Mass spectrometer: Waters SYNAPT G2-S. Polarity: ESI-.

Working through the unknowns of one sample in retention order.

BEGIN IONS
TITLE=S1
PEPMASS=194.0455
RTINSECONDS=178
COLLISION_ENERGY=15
93.0347 100 C6H5O-
94.0385 6
121.0298 6 C7H5O2- (C2H3NO2 lost)
150.0558 63 C8H8NO2- (CO2 lost)
151.0599 7
END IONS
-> [M-H]- of C9H9NO4; best candidate, uncertain: Salicyluric acid, O=C(O)CNC(=O)c1ccccc1O. Class: Carboxylic acids and derivatives.
Chance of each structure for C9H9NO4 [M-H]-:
Salicyluric acid, O=C(O)CNC(=O)c1ccccc1O, p=0.55
4-Hydroxyhippuric acid, O=C(O)CNC(=O)c1ccc(O)cc1, p=0.05
none of these, p=0.40

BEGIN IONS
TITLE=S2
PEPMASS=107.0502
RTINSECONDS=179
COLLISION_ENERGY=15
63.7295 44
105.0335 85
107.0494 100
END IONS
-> Composition C7H7O-; not identified further. May be an in-source fragment.

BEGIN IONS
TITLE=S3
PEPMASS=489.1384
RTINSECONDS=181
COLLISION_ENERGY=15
59.0134 3
83.0483 3
85.0299 10 C4H5O2-
107.0508 5 C7H7O-
111.0085 3
113.0243 16 C5H5O3-
160.0493 6
161.0619 4 C10H9O2-
163.0433 3
167.0356 4 C8H7O4-
175.0243 6 C6H7O6-
187.0070 14
205.0499 30 C11H9O4-
206.0551 3
269.1174 13 C17H17O3-
297.1734 3
306.8200 3
313.1073 100 C18H17O5-
314.1094 22
315.1131 7
316.1126 3
317.0636 3
317.0732 3
472.1337 3
489.1390 47 C24H25O11- (precursor)
END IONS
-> Best ion formula, uncertain: C24H25O11-.
Chance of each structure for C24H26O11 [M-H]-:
COc1c(C)c(OC2OC(C(=O)O)C(O)C(O)C2O)c(C)c2c1C(=O)CC(c1cccc(O)c1)O2, p=0.20
none of these, p=0.80

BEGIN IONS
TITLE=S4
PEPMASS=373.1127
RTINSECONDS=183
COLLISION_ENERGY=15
71.0133 6 C3H3O2-
79.9554 9
85.0297 42 C4H5O2-
99.0081 11 C4H3O3-
101.0229 7
103.0021 6
113.0248 56 C5H5O3-
117.0188 18 C4H5O4-
127.0503 6
135.0438 16
136.0477 5
137.0607 6 C8H9O2-
137.0977 18 C9H13O-
153.0917 100 C9H13O2-
153.1447 7
154.0933 5
154.0979 9
155.1042 6
157.0789 8
175.9642 7
190.0297 5
191.0678 6
192.0772 5
195.0653 7 C10H11O4-
199.0960 29 C10H15O4-
199.1376 6
208.9148 11
215.1183 8
219.0417 8
229.0473 5
240.0319 7
245.1181 5
283.0684 5 C9H15O10- (C7H6 lost)
292.1550 59
292.7007 9
293.1300 9
END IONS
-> Best ion formula, uncertain: C16H21O10-.

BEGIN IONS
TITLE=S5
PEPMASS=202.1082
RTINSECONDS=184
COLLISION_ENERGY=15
79.9574 4
108.0205 4
122.0380 20
123.0456 100 C7H7O2- (C2H9NO2 lost)
124.0463 4
125.0728 3
141.0929 3
161.0104 4
202.1107 5 C9H16NO4- (precursor)
END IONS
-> Best ion formula, uncertain: C9H16NO4-.

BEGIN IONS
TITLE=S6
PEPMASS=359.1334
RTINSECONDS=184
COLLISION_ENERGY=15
57.0351 4 C3H5O-
71.0136 17 C3H3O2-
73.0315 5
79.9578 4
85.0303 20 C4H5O2-
86.0330 8
87.0089 4
95.0118 4
103.0062 6
113.0236 6 C5H5O3-
133.0144 7 C4H5O5-
133.0666 4 C9H9O-
137.0965 6 C9H13O-
147.0451 4 C9H7O2-
149.0574 5
154.0606 5
155.1043 6
162.0913 11
167.1071 7 C10H15O2-
181.0493 6 C9H9O4-
183.1026 33 C10H15O3-
184.1066 5
185.0718 5
185.1178 100 C10H17O3-
186.1206 14
187.0572 4
190.0618 8
193.0330 9
193.0507 5 C10H9O4-
196.0650 4
207.0652 7 C11H11O4-
228.0789 4
236.0984 4
240.2711 4
279.1431 4
299.0914 6
END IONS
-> Best ion formula, uncertain: C16H23O9-.

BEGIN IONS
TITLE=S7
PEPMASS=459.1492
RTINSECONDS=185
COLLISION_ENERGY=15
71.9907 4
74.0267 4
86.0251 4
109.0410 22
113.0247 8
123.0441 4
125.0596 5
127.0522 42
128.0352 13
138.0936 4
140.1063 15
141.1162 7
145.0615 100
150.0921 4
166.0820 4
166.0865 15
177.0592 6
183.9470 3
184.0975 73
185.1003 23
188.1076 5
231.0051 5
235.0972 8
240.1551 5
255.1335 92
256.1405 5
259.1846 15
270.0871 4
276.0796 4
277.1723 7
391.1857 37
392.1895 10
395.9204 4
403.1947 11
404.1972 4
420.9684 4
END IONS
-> No confident match or formula.

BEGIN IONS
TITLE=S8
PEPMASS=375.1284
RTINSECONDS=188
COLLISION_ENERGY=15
57.0345 3
71.0137 4 C3H3O2-
75.0081 3
85.0302 19 C4H5O2-
87.0112 6
95.0136 5 C5H3O2-
99.0085 8 C4H3O3-
113.0249 12 C5H5O3-
117.0196 6 C4H5O4-
124.0068 4
129.0202 5 C5H5O4-
137.0972 33 C9H13O-
141.1267 4
155.1068 12 C9H15O2-
156.1111 5
170.0446 7
181.0881 19 C10H13O3-
185.1195 32 C10H17O3-
199.0970 100 C10H15O4-
200.1018 5
203.1287 25 C10H19O4-
314.2492 6
361.1513 12
375.1317 5 C16H23O10- (precursor)
END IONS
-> Best ion formula, uncertain: C16H23O10-.

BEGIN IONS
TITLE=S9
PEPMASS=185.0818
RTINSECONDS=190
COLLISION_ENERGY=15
79.9576 6
95.0503 11 C6H7O- (C3H6O3 lost)
97.0544 3
105.0348 6 C7H5O- (C2H8O3 lost)
107.0502 100 C7H7O- (C2H6O3 lost)
108.0531 7
121.0630 6
123.0805 20 C8H11O- (CH2O3 lost)
141.0879 6
141.0924 13 C8H13O2- (CO2 lost)
143.9728 3
185.0815 11 C9H13O4- (precursor)
END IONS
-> Best ion formula, uncertain: C9H13O4-. The call may need more than this one scan.

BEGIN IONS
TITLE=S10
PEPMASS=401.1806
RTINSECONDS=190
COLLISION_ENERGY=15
59.0140 1 C2H3O2-
72.9940 1 C2HO3-
75.0091 4 C2H3O3-
85.0286 3 C4H5O2-
85.0320 3
87.0108 1
101.0227 2
113.0238 3 C5H5O3-
115.0033 3 C4H3O4-
117.0197 2 C4H5O4-
133.0130 1 C4H5O5-
137.0987 1 C9H13O-
154.0942 3
165.1247 1
165.1310 1
175.0262 2 C6H7O6-
179.0674 1
193.0352 4 C6H9O7-
193.0393 1
195.1019 1 C11H15O3-
200.8787 2
207.0641 2
207.1370 1
225.0755 3 C11H13O5-
227.1249 3
227.1662 2 C13H23O3-
229.1471 1
267.1353 1
267.1589 2 C15H23O4-
341.1537 2
341.1631 2 C17H25O7- (C2H4O2 lost)
350.8037 1
359.1676 1
383.1697 2 C19H27O8- (H2O lost)
384.1319 1
401.1805 100 C19H29O9- (precursor)
END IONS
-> Best ion formula, uncertain: C19H29O9-.

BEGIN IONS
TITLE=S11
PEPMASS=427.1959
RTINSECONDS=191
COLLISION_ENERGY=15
71.0129 1 C3H3O2-
75.0089 3 C2H3O3-
85.0299 5 C4H5O2-
87.0090 2 C3H3O3-
95.0150 1 C5H3O2-
96.9614 1
99.0079 1 C4H3O3-
112.0163 1
113.0239 7 C5H5O3-
114.0293 1
116.0094 1
129.0160 1
137.0412 1
139.1142 1 C9H15O-
175.0257 1 C6H7O6-
175.1120 1 C12H15O-
177.1291 2 C12H17O-
183.1042 2 C10H15O3-
185.1166 1
205.0858 1 C12H13O3-
215.1443 2 C15H19O-
217.1239 2 C14H17O2-
220.1300 1
251.1294 2 C14H19O4-
251.1650 3 C15H23O3-
252.1315 1
259.1309 1
263.0939 1 C14H15O5-
275.0558 1
335.1242 1
359.1318 1
362.1499 1
367.1729 2
409.1895 1 C21H29O8- (H2O lost)
413.9065 1
427.1960 100 C21H31O9- (precursor)
END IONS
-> Best ion formula, uncertain: C21H31O9-.

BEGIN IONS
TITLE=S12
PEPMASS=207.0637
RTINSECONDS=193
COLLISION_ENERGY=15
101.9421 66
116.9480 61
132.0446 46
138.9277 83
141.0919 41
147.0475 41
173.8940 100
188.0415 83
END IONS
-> Composition C9H12NaO4-; not identified further. This ion alone may not settle the call. Much of the strong signal is not assigned to this ion.

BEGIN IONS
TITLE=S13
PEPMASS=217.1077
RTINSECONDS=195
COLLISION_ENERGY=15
55.0144 4
77.0404 4
83.0518 7
94.0288 4
122.0386 13
123.0815 4
126.1019 6
127.0710 6
127.1129 6 C8H15O- (C2H2O4 lost)
131.0721 6 C6H11O3- (C4H6O2 lost)
139.1176 4
153.0934 5 C9H13O2- (CH2O2 + H2O lost)
155.1073 19 C9H15O2- (CH2O3 lost)
156.0587 3
171.1022 100 C9H15O3- (CH2O2 lost)
172.1064 10
187.0065 5
187.0406 8
197.9030 9
201.1162 3
203.0663 3
203.1090 11
217.1070 27 C10H17O5- (precursor)
END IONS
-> Composition C10H17O5-; not identified further. A better scan would help confirm this.

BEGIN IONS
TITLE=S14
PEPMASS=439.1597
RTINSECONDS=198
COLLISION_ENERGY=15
57.0353 3
85.0287 12 C4H5O2-
99.0100 5 C4H3O3-
113.0243 22 C5H5O3-
124.0088 3
125.0598 3
135.0462 3
136.0517 3
139.0747 3
149.0613 4
163.0748 3
169.8913 3
201.1266 17
202.1269 5
202.1319 5
203.1074 13 C13H15O2-
203.1443 5 C14H19O-
204.1149 35
211.0233 3
219.1385 39 C14H19O2-
220.1413 8
226.8700 4
235.0751 4 C16H11O2-
263.1283 100 C15H19O4-
264.1314 21
265.1415 5
271.0717 4
310.9913 5
319.1617 3
323.0571 4
362.1958 4
373.1394 4
439.1635 9 C21H27O10- (precursor)
END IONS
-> Best ion formula, uncertain: C21H27O10-.

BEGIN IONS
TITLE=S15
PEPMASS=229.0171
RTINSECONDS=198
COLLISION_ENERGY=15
94.0447 7
105.0696 5
105.0734 4
107.0497 4
108.0211 6
121.0689 4
122.0741 6
123.1192 4
124.0165 4
143.0070 7
143.0132 5
145.0298 4
149.0608 100 C9H9O2- (SO3 lost)
150.0576 4
150.0635 32
161.0219 26
165.0547 10 C9H9O3- (O2S lost)
167.1089 7
185.0203 7
185.0641 4
185.1106 3
189.0516 5
END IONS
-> C9H9O5S-; most likely C9H10O5S as [M-H]-. No structure assigned.

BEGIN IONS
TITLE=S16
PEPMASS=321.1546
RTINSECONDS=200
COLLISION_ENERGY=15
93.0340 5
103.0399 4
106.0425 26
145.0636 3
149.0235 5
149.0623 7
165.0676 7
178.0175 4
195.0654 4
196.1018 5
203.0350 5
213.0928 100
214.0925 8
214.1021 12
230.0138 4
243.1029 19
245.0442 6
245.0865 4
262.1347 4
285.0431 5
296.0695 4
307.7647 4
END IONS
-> Best ion formula, uncertain: C14H25O8-. A better scan would help confirm this. Much of the strong signal is not assigned to this ion.
